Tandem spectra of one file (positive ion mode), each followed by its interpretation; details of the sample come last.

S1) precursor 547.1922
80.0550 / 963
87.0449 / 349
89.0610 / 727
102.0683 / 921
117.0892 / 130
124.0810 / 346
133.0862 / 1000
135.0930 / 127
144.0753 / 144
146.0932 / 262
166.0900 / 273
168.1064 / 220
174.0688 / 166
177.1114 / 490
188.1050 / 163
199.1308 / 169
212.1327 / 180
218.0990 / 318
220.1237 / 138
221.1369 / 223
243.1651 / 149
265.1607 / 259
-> Tentative composition C31H31O9+. This scan alone may not settle the call. Observed at 260 s.

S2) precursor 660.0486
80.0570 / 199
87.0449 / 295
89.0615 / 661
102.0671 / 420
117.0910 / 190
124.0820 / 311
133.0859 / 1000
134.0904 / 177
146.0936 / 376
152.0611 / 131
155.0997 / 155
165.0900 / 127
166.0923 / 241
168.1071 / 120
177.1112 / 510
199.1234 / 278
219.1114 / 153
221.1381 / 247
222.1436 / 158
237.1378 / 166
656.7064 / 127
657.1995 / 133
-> By mass alone: 87.0449 C4H7O2+. Observed at 261 s.

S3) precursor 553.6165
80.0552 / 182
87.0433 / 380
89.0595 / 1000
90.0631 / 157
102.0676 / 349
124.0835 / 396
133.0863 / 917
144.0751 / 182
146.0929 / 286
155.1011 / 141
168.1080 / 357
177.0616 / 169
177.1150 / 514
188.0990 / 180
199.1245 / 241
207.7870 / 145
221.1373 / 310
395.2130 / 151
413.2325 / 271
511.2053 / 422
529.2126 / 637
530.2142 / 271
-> By mass alone: 133.0863 C6H13O3+, 89.0595 C4H9O2+, 87.0433 C4H7O2+. Often a marker: 133.0863 (polyethylene glycol unit), 89.0595 (polyethylene glycol unit); isomers are possible. Observed at 261 s.

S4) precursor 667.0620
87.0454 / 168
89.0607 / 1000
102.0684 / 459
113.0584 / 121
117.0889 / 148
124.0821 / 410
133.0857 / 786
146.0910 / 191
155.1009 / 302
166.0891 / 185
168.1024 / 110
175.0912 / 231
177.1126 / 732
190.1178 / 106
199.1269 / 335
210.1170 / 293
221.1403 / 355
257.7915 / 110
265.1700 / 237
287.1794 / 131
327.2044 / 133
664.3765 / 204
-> By mass alone: 146.0910 C5H12N3O2+, 89.0607 C4H9O2+. Often a marker: 89.0607 (polyethylene glycol unit); isomers are possible. Observed at 262 s.

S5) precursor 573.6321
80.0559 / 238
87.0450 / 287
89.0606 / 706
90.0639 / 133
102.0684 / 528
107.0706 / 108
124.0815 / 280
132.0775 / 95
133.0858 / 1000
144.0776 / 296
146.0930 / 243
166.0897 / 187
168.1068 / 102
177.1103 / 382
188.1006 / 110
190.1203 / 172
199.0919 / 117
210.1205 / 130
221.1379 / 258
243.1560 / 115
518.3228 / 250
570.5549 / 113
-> By mass alone: 107.0706 C4H11O3+, 89.0606 C4H9O2+, 87.0450 C4H7O2+. Often a marker: 89.0606 (polyethylene glycol unit); isomers are possible. Observed at 262 s.

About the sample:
Sample origin: Homo sapiens
Acquired on: impact
Time: day 18
Method: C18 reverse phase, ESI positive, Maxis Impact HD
Extract: ethanol-water (9:1)
Clinical group: healthy
Material: feces
Data set: Malawi Legume Study
